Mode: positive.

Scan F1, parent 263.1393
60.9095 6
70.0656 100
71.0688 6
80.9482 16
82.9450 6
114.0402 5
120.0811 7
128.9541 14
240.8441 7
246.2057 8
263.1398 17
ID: Likely Prolylyphenylalanine, O=C(O)C(Cc1ccccc1)NC(=O)C1CCCN1 or a close isomer (C14H18N2O3, [M+H]+). Class: Carboxylic acids and derivatives. (p = 0.74). It comes off at 141 s.
Possible structures for C14H18N2O3 [M+H]+ (probability): Prolylyphenylalanine, O=C(O)C(Cc1ccccc1)NC(=O)C1CCCN1 0.74 | not listed 0.26

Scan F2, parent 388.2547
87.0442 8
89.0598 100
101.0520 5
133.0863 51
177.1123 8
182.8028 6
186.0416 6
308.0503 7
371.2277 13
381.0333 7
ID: Likely Octaethylene glycol, OCCOCCOCCOCCOCCOCCOCCOCCO (C16H34O9, [M+NH4]+). Class: Organooxygen compounds. (p = 0.89). It comes off at 142 s.
Possible structures for C16H34O9 [M+NH4]+ (probability): Octaethylene glycol, OCCOCCOCCOCCOCCOCCOCCOCCO 0.89 | not listed 0.11

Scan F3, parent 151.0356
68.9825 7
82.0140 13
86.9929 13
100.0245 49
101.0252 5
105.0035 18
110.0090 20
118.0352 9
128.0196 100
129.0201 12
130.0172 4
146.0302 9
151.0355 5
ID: Likely magnesium adduct ion: MgC5H7N2O2+. (p = 0.79). It comes off at 142 s.

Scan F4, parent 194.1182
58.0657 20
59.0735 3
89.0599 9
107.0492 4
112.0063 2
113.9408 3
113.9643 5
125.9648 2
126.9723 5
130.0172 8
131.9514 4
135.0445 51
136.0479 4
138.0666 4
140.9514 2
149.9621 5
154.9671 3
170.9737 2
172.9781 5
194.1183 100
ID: Tentative composition C11H16NO2+. (p = 0.66). It comes off at 143 s.
Possible structures for C11H16NO2 [M]+ (probability): (3-carboxyphenyl)methyl-trimethylazanium, C[N+](C)(C)Cc1cccc(C(=O)O)c1 0.39 | (4-carboxyphenyl)methyl-trimethylazanium, C[N+](C)(C)Cc1ccc(C(=O)O)cc1 0.05 | not listed 0.56

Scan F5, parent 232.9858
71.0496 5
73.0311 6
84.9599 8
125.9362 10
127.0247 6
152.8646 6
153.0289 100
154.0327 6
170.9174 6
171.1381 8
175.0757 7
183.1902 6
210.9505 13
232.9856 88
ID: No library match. No confident formula. Losses from the precursor: SO3 to 153.0289. It comes off at 148 s.

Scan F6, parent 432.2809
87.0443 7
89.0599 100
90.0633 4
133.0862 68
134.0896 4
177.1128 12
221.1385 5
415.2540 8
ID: Likely Nonaethylene glycol, OCCOCCOCCOCCOCCOCCOCCOCCOCCO (C18H38O10, [M+NH4]+). Class: Organooxygen compounds. (p = 0.87). It comes off at 149 s.
Possible structures for C18H38O10 [M+NH4]+ (probability): Nonaethylene glycol, OCCOCCOCCOCCOCCOCCOCCOCCOCCO 0.87 | not listed 0.13

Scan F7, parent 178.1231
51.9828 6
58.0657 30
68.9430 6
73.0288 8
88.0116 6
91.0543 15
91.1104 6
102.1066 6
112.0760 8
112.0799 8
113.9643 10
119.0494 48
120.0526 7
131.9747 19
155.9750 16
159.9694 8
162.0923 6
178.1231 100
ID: C11H16NO+; most likely C11H15NO as [M+H]+. No structure assigned. It comes off at 150 s.

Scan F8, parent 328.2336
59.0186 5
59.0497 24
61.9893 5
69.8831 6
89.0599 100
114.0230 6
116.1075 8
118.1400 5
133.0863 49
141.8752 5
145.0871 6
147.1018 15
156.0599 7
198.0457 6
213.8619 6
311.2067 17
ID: [M+NH4]+ of C14H30O7; best candidate, uncertain: COCCOCCOCCOCCOCCOCCOC. Class: Organooxygen compounds. (p = 0.57). It comes off at 152 s.
Possible structures for C14H30O7 [M+NH4]+ (probability): COCCOCCOCCOCCOCCOCCOC 0.57 | not listed 0.43

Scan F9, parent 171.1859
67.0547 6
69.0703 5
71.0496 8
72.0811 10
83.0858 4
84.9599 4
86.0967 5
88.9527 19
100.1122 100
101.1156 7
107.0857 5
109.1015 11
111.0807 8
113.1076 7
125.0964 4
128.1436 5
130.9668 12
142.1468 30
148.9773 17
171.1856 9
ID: C10H23N2+; most likely C10H22N2 as [M+H]+. No structure assigned. (p = 0.86). It comes off at 154 s.

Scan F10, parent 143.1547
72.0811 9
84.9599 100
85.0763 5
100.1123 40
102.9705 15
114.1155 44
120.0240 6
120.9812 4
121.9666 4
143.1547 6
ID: C8H19N2+; most likely C8H18N2 as [M+H]+. No structure assigned. Some main peaks are unassigned, so the spectrum may be mixed. It comes off at 156 s.

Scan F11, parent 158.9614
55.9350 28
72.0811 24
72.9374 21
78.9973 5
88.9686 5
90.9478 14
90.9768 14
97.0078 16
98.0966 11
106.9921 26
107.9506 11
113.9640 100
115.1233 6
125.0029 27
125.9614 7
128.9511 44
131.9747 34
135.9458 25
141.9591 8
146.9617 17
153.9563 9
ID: Likely inorganic or metal-containing ion. (p = 0.80). It comes off at 156 s.

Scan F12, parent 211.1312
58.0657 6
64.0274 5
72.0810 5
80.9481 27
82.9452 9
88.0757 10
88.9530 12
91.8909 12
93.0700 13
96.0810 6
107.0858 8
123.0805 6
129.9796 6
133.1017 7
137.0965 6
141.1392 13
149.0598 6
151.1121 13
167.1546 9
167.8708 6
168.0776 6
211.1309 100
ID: Tentative composition C10H20NaO3+. This scan alone may not settle the call. It comes off at 158 s.

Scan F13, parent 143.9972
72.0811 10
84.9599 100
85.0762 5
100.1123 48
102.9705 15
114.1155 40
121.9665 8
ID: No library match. No confident formula. It comes off at 159 s.

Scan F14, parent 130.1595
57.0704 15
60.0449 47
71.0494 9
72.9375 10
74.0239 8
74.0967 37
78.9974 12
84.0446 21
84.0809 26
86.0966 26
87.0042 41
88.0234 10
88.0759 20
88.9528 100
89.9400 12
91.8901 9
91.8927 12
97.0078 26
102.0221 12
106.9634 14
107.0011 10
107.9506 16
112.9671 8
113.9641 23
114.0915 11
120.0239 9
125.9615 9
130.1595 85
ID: Tentative composition C8H20N+. This scan alone may not settle the call. Some main peaks are unassigned, so the spectrum may be mixed. It comes off at 162 s.

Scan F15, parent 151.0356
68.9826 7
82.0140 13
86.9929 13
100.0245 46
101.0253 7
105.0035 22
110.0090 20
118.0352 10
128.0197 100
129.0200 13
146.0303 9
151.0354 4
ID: Likely magnesium adduct ion: MgC5H7N2O2+. (p = 0.79). It comes off at 163 s.

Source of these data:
Source: Homo sapiens
Acquired on: Q Exactive
Sample metadata: material: serum
Project: U19 T1000 Serum Untargeted Metabolomics
Repository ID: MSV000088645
